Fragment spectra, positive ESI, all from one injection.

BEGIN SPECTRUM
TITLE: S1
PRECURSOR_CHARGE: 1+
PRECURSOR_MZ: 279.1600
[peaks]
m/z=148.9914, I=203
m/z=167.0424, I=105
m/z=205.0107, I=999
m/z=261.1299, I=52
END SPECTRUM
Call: Composition C16H23O4+; not identified further. A better scan would help confirm this. Some main peaks are unassigned, so the spectrum may be mixed. RT = 723 s

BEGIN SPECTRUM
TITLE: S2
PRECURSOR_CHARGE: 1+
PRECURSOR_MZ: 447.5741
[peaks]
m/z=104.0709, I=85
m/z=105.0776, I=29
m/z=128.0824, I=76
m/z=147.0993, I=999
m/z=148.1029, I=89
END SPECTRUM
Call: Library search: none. No formula scored well. By mass alone: 128.0824 C5H10N3O+, 104.0709 C4H10NO2+. RT = 700 s

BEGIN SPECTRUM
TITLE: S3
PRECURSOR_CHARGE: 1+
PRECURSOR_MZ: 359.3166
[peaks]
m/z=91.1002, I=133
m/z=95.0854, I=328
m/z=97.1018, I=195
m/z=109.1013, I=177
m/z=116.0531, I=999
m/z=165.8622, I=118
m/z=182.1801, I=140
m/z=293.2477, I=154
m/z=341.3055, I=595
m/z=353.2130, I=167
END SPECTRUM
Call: Composition C21H43O4+; not identified further. RT = 698 s

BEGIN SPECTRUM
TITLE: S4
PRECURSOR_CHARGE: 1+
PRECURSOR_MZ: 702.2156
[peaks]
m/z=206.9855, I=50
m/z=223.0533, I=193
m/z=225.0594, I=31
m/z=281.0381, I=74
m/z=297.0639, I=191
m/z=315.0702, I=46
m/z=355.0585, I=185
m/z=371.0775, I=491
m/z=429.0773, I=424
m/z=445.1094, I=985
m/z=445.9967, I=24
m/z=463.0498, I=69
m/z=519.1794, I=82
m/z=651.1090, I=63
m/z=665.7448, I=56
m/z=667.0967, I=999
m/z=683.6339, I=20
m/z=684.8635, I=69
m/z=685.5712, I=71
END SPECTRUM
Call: Likely siloxane background ion. A better scan would help confirm this. Confidence 0.93. RT = 709 s

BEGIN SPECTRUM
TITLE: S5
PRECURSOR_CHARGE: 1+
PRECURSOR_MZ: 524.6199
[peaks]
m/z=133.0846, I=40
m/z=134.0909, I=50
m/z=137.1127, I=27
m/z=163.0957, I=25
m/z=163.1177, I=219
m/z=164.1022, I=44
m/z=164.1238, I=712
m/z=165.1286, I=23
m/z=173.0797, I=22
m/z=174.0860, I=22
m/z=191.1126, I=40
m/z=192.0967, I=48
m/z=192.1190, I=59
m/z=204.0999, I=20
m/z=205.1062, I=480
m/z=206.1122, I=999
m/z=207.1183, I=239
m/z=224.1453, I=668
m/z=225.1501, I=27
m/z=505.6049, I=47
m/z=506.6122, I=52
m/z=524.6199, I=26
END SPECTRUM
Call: Likely inorganic or metal-containing ion. A better scan would help confirm this. Confidence 0.78. RT = 706 s

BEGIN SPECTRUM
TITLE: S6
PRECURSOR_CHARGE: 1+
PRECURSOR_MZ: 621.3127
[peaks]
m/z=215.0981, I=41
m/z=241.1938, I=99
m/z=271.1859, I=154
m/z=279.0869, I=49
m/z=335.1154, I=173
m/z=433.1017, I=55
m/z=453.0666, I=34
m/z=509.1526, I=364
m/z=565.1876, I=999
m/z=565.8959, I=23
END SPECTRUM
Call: Composition C33H51O7P2+; not identified further. A better scan would help confirm this. Some main peaks are unassigned, so the spectrum may be mixed. RT = 724 s

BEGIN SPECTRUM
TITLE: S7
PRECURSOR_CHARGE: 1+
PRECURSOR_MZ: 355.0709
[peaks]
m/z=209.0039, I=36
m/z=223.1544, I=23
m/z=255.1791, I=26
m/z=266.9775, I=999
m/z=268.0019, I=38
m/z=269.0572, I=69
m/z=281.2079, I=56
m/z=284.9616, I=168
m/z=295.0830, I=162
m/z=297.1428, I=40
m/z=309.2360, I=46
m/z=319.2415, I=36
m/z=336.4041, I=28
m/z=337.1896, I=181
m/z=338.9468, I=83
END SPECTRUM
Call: Likely siloxane background ion. A better scan would help confirm this. Confidence 0.93. RT = 718 s

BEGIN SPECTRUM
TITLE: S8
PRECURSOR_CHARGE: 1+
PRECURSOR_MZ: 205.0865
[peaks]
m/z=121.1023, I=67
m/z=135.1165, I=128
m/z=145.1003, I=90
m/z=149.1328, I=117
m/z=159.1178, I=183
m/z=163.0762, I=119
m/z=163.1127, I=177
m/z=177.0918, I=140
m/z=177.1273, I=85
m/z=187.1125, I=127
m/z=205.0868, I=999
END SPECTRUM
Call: Tentative composition C12H13O3+. A better scan would help confirm this. RT = 736 s

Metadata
Mass spectrometer: LTQ Velos ETD
Sample: method: lipidomics LC-MS/MS positive mode; run type: pooled QC
Project: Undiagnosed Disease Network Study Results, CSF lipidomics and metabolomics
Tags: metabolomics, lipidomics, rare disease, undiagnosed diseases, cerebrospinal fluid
